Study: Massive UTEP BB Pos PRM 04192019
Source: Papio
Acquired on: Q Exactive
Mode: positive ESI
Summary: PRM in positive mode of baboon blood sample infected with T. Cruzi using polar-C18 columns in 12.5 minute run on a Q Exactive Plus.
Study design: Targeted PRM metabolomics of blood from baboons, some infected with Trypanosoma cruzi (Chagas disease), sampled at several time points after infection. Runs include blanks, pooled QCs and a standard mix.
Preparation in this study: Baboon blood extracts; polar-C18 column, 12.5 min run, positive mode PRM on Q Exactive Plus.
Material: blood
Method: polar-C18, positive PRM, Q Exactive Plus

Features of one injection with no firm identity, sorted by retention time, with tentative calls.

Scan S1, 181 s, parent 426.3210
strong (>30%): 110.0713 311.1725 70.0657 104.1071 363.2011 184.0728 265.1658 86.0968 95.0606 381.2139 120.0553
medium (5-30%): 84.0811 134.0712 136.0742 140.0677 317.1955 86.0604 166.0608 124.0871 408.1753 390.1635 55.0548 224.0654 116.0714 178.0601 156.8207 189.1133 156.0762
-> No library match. Formula: undetermined. Low-mass fragments fit 116.0714 C5H10NO2+, 104.1071 C5H14NO+, 95.0606 C5H7N2+, 86.0968 C5H12N+, 86.0604 C4H8NO+, 84.0811 C5H10N+, 70.0657 C4H8N+, 55.0548 C4H7+. Possible markers: 104.1071 (choline), 84.0811 (lysine or pipecolate immonium), 70.0657 (proline immonium).

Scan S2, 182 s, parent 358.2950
strong (>30%): 341.1157 89.0601 104.1070 [C5H14NO+] 70.0657 [C4H8N+] 110.0713 295.1100 95.0858 [C7H11+] 113.0595 [C6H9O2+]
medium (5-30%): 114.0662 120.0814 [C8H10N+] 191.2464 84.0812 [C5H10N+] 86.0970 [C5H12N+] 298.1280 67.0547 [C5H7+] 136.0448 81.0704 [C6H9+] 94.1228 112.0768 [C6H10NO+] 140.1068 [C8H14NO+]
-> Tentative composition C20H40NO4+. A better scan would help confirm this. (p = 0.71)

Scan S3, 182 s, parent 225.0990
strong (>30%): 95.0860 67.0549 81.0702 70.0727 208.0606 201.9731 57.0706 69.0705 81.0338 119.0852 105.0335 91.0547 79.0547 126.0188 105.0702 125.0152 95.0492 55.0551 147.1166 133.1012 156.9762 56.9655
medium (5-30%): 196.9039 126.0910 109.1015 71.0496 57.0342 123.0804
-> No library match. Formula: undetermined. Low-mass fragments fit 126.0188 C5H4NO3+, 109.1015 C8H13+, 105.0702 C8H9+, 95.0860 C7H11+, 91.0547 C7H7+, 81.0702 C6H9+, 79.0547 C6H7+, 69.0705 C5H9+, 67.0549 C5H7+, 57.0706 C4H9+, 57.0342 C3H5O+, 55.0551 C4H7+. Possible markers: 91.0547 (benzyl or tropylium).

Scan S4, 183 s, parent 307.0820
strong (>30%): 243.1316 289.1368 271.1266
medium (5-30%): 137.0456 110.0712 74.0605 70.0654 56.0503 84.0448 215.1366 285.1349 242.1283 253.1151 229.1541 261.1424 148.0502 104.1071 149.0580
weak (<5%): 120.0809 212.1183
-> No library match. Formula: undetermined. Low-mass fragments fit 104.1071 C5H14NO+, 84.0448 C4H6NO+, 74.0605 C3H8NO+, 70.0654 C4H8N+, 56.0503 C3H6N+. Possible markers: 70.0654 (proline immonium).

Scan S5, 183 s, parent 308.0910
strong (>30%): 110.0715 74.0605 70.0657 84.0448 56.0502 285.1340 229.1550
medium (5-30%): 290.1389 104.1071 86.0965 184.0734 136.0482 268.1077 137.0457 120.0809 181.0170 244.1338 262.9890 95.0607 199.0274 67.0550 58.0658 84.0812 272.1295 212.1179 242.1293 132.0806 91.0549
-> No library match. Formula: undetermined. Low-mass fragments fit 120.0809 C8H10N+, 104.1071 C5H14NO+, 95.0607 C5H7N2+, 91.0549 C7H7+, 86.0965 C5H12N+, 84.0812 C5H10N+, 84.0448 C4H6NO+, 74.0605 C3H8NO+, 70.0657 C4H8N+, 67.0550 C5H7+, 58.0658 C3H8N+, 56.0502 C3H6N+. Possible markers: 120.0809 (phenylalanine immonium), 104.1071 (choline), 84.0448 (glutamate or glutamine fragment).

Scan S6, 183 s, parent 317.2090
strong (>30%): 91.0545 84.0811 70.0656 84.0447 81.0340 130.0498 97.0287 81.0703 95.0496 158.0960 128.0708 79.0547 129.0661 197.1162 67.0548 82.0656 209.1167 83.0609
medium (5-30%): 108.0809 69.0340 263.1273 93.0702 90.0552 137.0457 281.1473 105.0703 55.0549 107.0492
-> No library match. Formula: undetermined. Low-mass fragments fit 108.0809 C7H10N+, 105.0703 C8H9+, 93.0702 C7H9+, 91.0545 C7H7+, 90.0552 C3H8NO2+, 84.0811 C5H10N+, 84.0447 C4H6NO+, 83.0609 C4H7N2+, 82.0656 C5H8N+, 81.0703 C6H9+, 79.0547 C6H7+, 70.0656 C4H8N+, 67.0548 C5H7+, 55.0549 C4H7+. Possible markers: 91.0545 (benzyl or tropylium), 84.0811 (lysine or pipecolate immonium), 84.0447 (glutamate or glutamine fragment).

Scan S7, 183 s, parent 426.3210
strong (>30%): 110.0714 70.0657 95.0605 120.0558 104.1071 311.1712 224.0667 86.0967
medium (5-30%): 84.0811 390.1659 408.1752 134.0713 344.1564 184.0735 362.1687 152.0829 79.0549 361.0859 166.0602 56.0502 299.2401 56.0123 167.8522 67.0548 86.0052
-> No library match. Formula: undetermined. Low-mass fragments fit 104.1071 C5H14NO+, 95.0605 C5H7N2+, 86.0967 C5H12N+, 84.0811 C5H10N+, 79.0549 C6H7+, 70.0657 C4H8N+, 67.0548 C5H7+, 56.0502 C3H6N+, 56.0123 C2H2NO+. Possible markers: 104.1071 (choline), 84.0811 (lysine or pipecolate immonium), 70.0657 (proline immonium).

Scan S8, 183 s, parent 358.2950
strong (>30%): 89.0601 133.0860 341.2172 70.0657 [C4H8N+]
medium (5-30%): 177.1119 84.0811 [C5H10N+] 86.0968 [C5H12N+] 104.1069 [C5H14NO+] 95.0858 [C7H11+] 283.1762 114.0660 59.0498 [C3H7O+] 93.0703 [C7H9+] 72.0814 [C4H10N+] 146.0600 67.0551 [C5H7+] 268.1521 79.0550 [C6H7+] 344.9578 55.0552 [C4H7+] 56.0502 [C3H6N+]
weak (<5%): 50.0373
-> Tentative composition C20H40NO4+. (p = 0.81)

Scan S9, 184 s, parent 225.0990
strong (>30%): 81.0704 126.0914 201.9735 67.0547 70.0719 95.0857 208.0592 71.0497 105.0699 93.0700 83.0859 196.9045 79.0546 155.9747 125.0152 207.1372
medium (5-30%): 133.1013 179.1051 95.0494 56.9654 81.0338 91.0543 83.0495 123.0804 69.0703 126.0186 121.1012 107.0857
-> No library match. Formula: undetermined. Low-mass fragments fit 133.1013 C10H13+, 107.0857 C8H11+, 95.0857 C7H11+, 93.0700 C7H9+, 91.0543 C7H7+, 83.0859 C6H11+, 81.0704 C6H9+, 79.0546 C6H7+, 69.0703 C5H9+, 67.0547 C5H7+. Possible markers: 91.0543 (benzyl or tropylium).

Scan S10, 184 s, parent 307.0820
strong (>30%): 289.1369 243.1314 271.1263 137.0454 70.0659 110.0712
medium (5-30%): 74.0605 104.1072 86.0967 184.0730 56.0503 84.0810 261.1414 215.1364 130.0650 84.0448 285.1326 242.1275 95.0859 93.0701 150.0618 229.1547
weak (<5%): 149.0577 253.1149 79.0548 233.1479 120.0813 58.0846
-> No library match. Formula: undetermined. Low-mass fragments fit 104.1072 C5H14NO+, 95.0859 C7H11+, 93.0701 C7H9+, 86.0967 C5H12N+, 84.0810 C5H10N+, 84.0448 C4H6NO+, 74.0605 C3H8NO+, 70.0659 C4H8N+, 56.0503 C3H6N+. Possible markers: 104.1072 (choline), 70.0659 (proline immonium).

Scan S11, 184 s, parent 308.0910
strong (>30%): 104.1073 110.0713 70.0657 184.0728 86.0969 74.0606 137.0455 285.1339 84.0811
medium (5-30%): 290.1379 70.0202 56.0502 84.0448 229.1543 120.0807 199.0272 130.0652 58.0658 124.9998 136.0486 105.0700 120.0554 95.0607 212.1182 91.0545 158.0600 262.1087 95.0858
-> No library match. Formula candidates: C10H18N3O6S+ (score 0.14, explains 82%). Low-mass fragments fit 130.0652 C9H8N+, 105.0700 C8H9+, 104.1073 C5H14NO+, 95.0858 C7H11+, 95.0607 C5H7N2+, 91.0545 C7H7+, 86.0969 C5H12N+, 84.0811 C5H10N+, 84.0448 C4H6NO+, 74.0606 C3H8NO+, 70.0657 C4H8N+, 58.0658 C3H8N+, 56.0502 C3H6N+. Possible markers: 104.1073 (choline), 84.0811 (lysine or pipecolate immonium), 84.0448 (glutamate or glutamine fragment).

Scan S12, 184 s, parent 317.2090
strong (>30%): 84.0812 [C5H10N+] 91.0544 [C7H7+] 70.0657 [C4H8N+] 128.0704 [C6H10NO2+] 108.0808 [C7H10N+] 90.0551 [C3H8NO2+] 81.0337 [C5H5O+] 158.0960 [C11H12N+] 97.0284 [C5H5O2+]
medium (5-30%): 82.0655 [C5H8N+] 135.0919 [C8H11N2+] 104.1072 [C5H14NO+] 317.2064 [C15H29N2O5+ precursor] 67.0547 [C5H7+] 69.0703 [C5H9+] 55.0550 [C4H7+] 81.0700 [C6H9+] 85.0285 [C4H5O2+] 95.0856 [C7H11+] 84.0449 [C4H6NO+] 209.1159 [C12H17O3+] 299.1493 95.0494 [C6H7O+] 131.0848 [C10H11+] 271.1435 253.1885 197.1162 [C11H17O3+] 79.0546 [C6H7+]
-> Tentative composition C15H29N2O5+. (p = 0.64)

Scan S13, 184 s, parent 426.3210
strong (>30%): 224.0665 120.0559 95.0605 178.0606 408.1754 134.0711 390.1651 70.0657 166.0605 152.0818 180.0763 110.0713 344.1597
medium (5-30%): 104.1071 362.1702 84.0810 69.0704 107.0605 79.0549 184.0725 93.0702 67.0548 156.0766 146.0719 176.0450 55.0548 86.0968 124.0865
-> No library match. Formula: undetermined. Low-mass fragments fit 104.1071 C5H14NO+, 95.0605 C5H7N2+, 93.0702 C7H9+, 86.0968 C5H12N+, 84.0810 C5H10N+, 79.0549 C6H7+, 70.0657 C4H8N+, 69.0704 C5H9+, 67.0548 C5H7+, 55.0548 C4H7+. Possible markers: 104.1071 (choline), 84.0810 (lysine or pipecolate immonium), 70.0657 (proline immonium).

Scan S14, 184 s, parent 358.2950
strong (>30%): 89.0600 133.0858
medium (5-30%): 341.2178 70.0657 [C4H8N+] 177.1122 84.0813 [C5H10N+] 104.1075 [C5H14NO+] 184.0734 86.0967 [C5H12N+] 95.0855 [C7H11+] 81.0702 [C6H9+] 110.0718 67.0550 [C5H7+] 87.0449 [C4H7O2+] 239.1484 95.0606
weak (<5%): 56.0502 [C3H6N+] 55.0549 [C4H7+] 121.0647 [C8H9O+] 79.0548 [C6H7+]
-> Tentative composition C20H40NO4+. (p = 0.81)

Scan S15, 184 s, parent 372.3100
strong (>30%): 140.0681 86.0969 [C5H12N+]
medium (5-30%): 84.0811 [C5H10N+] 70.0657 [C4H8N+] 89.0599 103.0390 [C4H7O3+] 172.1329 [C9H18NO2+] 215.1391 154.1231 [C9H16NO+] 67.0546 [C5H7+] 184.0728 104.1073 [C5H14NO+] 74.0968 [C4H12N+] 144.0762 130.0497 [C5H8NO3+] 93.0703 [C7H9+] 56.0502 [C3H6N+] 110.0710 137.0462 111.0559 268.7793 109.1013 [C8H13+] 133.0853
weak (<5%): 242.0081 93.0580 226.9780 84.0446 [C4H6NO+]
-> Tentative composition C21H42NO4+. A better scan would help confirm this. (p = 0.72)

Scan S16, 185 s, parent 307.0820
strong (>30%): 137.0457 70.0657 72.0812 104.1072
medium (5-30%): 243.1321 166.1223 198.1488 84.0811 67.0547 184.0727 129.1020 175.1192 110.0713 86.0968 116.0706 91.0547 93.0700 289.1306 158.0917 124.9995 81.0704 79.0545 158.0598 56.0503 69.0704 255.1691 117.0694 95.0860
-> Tentative composition C16H11N4O3+. The call may need more than this one scan.

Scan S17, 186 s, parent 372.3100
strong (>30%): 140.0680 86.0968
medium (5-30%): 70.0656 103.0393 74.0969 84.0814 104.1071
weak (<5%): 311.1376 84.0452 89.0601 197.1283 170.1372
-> Tentative composition C21H42NO4+. A better scan would help confirm this. Much of the strong signal is not assigned to this ion.

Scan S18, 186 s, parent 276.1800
strong (>30%): 104.0708 [C4H10NO2+] 253.0549
medium (5-30%): 60.0450 [C2H6NO+] 84.0811 [C5H10N+] 74.0606 [C3H8NO+] 56.0503 [C3H6N+] 208.8828 70.0656 [C4H8N+] 86.0602 [C4H8NO+] 71.0861 [C5H11+] 72.9379 120.0559 226.8929 252.8702 58.0658 [C3H8N+] 56.9655
weak (<5%): 86.0968 [C5H12N+] 137.0461 [C4H9O5+] 235.0458 117.0692 [C9H9+] 81.0703 [C6H9+] 79.0545 [C6H7+] 224.8996 170.1541 [C10H20NO+] 229.9288
-> C13H26NO5+; most likely C13H25NO5 as [M+H]+. No structure assigned. A better scan would help confirm this. (p = 0.89).
Ranked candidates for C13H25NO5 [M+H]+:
  3-hydroxydecanoyl serine, CCCCCCCC(O)CC(=O)NC(CO)C(=O)O 0.19
  other 0.81

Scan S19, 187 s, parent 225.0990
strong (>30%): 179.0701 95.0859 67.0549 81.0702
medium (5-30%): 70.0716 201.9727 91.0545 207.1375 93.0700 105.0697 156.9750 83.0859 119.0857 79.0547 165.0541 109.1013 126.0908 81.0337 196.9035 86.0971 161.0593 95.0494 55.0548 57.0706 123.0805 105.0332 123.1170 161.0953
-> Probably not a sample metabolite as such: calcium adduct ion, CaC5H19N3O4+. (p = 0.58)
